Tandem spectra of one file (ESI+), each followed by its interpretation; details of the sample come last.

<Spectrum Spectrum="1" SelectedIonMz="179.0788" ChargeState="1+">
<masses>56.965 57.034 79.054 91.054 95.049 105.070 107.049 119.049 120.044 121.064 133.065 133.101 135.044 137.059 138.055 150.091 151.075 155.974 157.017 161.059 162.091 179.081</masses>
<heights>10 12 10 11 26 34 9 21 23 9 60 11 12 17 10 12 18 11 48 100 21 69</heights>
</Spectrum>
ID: Fragments with one fitting formula: 95.049 C6H7O+, 79.054 C6H7+, 57.034 C3H5O+. No formula scored well. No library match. Observed at 24 s.

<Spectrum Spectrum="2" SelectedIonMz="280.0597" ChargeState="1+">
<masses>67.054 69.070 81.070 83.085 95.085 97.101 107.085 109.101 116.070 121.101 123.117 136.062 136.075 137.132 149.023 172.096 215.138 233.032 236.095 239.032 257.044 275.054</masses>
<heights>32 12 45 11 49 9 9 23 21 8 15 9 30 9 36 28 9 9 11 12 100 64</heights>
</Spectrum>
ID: Fragments with one fitting formula: 172.096 C8H14NO3+, 136.075 C8H10NO+, 136.062 C5H6N5+, 116.070 C5H10NO2+, 97.101 C7H13+, 95.085 C7H11+, 83.085 C6H11+, 81.070 C6H9+, 69.070 C5H9+, 67.054 C5H7+. Often a marker: 136.075 (tyrosine immonium); isomers are possible. No formula scored well. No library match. Observed at 39 s.

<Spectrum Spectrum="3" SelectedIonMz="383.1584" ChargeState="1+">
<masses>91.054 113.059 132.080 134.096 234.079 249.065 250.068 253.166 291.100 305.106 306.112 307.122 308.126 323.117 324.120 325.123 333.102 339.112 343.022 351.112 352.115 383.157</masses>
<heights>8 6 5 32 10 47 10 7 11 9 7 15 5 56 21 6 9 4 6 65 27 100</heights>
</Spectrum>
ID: Fragments with one fitting formula: 134.096 C9H12N+, 132.080 C9H10N+, 113.059 C6H9O2+, 91.054 C7H7+. No formula scored well. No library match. Observed at 63 s.

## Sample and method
Source: Alternaria
Acquired on: Q Exactive
Preparation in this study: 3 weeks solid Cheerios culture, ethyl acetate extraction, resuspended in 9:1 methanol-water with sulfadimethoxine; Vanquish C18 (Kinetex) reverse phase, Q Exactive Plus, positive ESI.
Sample metadata: material: fungal culture extract; time: 3 weeks; method: C18 reverse phase, positive ESI, Q Exactive; extract: ethyl acetate
Project: Chemical and Genetic Fungal Diversity
